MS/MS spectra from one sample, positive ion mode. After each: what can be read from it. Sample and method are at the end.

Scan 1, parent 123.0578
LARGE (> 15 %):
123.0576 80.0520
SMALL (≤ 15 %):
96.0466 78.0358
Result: Ion formula probably C4H12O2P+. May be an in-source fragment. Retention time: 1.2 min.

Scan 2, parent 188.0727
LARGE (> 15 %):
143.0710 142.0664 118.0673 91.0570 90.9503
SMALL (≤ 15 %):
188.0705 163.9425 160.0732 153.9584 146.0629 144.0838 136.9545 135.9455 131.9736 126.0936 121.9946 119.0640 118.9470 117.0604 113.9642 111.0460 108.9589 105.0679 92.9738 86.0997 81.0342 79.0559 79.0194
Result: The ion is C11H10NO2+. A better scan would help confirm this. Much of the strong signal is not assigned to this ion. Retention time: 1.3 min.

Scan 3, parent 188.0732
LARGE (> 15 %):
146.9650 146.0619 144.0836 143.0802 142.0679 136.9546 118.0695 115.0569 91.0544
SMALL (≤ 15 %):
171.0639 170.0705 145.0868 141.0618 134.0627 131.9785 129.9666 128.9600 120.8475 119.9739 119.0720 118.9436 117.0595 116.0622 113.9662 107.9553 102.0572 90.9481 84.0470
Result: Mass differences fit C2H2O to 146.0619, CO2 to 144.0836, CH2O2 to 142.0679. Retention time: 1.6 min.

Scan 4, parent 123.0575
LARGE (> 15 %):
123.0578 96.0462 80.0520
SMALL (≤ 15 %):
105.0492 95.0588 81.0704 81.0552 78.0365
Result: Mass differences fit HCN to 96.0462, HNCO to 80.0520. Retention time: 1.1 min.

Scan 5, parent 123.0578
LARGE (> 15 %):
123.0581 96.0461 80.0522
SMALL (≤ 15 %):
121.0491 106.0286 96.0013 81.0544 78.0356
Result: Mass differences fit HCN to 96.0461, HNCO to 80.0522. Low-mass fragments fit 96.0461 C5H6NO+. Retention time: 1.3 min.

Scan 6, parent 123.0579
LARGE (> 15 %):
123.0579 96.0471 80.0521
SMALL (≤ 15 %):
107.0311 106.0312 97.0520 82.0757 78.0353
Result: Mass differences fit HCN to 96.0471, HNCO to 80.0521, CH3NO to 78.0353. Retention time: 1.6 min.

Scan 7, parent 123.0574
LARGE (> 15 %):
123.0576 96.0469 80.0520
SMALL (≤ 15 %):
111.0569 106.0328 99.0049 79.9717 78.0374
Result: Mass differences fit HCN to 96.0469, HNCO to 80.0520. Retention time: 1.2 min.

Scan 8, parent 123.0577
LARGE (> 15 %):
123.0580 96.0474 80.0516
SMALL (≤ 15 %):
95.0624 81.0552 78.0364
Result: Mass differences fit HCN to 96.0474, HNCO to 80.0516, CH3NO to 78.0364. Retention time: 1.2 min.

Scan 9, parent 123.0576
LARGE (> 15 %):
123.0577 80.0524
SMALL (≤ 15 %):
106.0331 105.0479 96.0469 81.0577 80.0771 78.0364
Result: Mass differences fit HCN to 96.0469, HNCO to 80.0524, CH3NO to 78.0364. Retention time: 1.2 min.

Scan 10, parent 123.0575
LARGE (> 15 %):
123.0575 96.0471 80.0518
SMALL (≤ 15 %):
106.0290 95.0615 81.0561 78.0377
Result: Ion formula probably C4H12O2P+. May be an in-source fragment. Retention time: 1.5 min.

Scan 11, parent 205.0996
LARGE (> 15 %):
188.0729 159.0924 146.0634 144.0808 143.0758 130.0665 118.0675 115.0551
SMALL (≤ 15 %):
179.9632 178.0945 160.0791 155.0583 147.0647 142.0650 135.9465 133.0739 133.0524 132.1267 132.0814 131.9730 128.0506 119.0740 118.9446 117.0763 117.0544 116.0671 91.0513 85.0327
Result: Likely formula C11H12N2O2 ([M+H]+, ion C11H13N2O2+). Much of the strong signal is not assigned to this ion. Retention time: 1.4 min.

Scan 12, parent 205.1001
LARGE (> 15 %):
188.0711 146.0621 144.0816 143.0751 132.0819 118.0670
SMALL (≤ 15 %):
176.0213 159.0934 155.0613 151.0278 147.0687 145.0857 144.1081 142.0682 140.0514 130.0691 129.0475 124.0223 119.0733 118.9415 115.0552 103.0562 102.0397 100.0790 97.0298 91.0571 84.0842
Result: Likely formula C11H12N2O2 ([M+H]+, ion C11H13N2O2+). Much of the strong signal is not assigned to this ion. Retention time: 1.4 min.

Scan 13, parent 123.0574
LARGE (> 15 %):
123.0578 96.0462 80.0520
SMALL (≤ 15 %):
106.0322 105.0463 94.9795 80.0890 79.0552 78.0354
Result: Ion formula probably C4H12O2P+. May be an in-source fragment. Retention time: 1.5 min.

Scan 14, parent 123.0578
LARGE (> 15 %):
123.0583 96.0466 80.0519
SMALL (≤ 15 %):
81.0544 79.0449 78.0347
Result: Mass differences fit HCN to 96.0466, HNCO to 80.0519. Low-mass fragments fit 78.0347 C5H4N+. Retention time: 1.5 min.

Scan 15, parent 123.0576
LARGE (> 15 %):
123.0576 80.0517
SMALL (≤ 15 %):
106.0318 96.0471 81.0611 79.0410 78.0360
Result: Mass differences fit HCN to 96.0471, HNCO to 80.0517, CH3NO to 78.0360. Retention time: 1.5 min.

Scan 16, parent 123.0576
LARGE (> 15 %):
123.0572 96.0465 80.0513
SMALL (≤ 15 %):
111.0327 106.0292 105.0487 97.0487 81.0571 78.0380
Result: Mass differences fit HCN to 96.0465, HNCO to 80.0513. Retention time: 1.7 min.

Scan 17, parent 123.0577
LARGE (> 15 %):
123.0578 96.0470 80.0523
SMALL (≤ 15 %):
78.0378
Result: Mass differences fit HCN to 96.0470, HNCO to 80.0523. Retention time: 1.1 min.

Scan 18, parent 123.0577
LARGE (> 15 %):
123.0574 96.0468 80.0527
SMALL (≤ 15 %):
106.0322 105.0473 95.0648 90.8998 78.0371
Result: Mass differences fit HCN to 96.0468, HNCO to 80.0527. Retention time: 1.2 min.

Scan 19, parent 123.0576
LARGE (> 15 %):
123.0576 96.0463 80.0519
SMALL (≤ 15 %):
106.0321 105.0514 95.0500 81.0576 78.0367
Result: Mass differences fit HCN to 96.0463, HNCO to 80.0519, CH3NO to 78.0367. Retention time: 1.3 min.

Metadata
Organism or sample type: Mus musculus
MS platform: maXis
Material: heart tissue
Health: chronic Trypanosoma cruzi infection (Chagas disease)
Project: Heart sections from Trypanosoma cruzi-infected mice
